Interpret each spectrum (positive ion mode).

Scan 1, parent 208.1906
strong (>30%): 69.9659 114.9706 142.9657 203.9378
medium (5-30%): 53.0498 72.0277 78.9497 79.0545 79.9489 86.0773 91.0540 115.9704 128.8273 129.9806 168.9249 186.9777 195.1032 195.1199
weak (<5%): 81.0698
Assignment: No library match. Formula: undetermined.

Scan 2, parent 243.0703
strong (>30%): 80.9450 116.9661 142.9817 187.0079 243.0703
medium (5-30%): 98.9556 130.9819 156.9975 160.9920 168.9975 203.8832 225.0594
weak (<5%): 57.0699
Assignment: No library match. Formula: undetermined. Mass differences fit H2O to 225.0594, C4H8 to 187.0079.

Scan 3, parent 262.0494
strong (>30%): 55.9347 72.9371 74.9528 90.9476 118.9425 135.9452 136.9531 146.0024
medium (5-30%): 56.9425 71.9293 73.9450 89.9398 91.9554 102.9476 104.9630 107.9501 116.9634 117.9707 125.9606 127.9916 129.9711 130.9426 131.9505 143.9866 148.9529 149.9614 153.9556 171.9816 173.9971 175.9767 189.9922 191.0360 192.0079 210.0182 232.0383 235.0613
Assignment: Reads as inorganic or metal-containing ion.
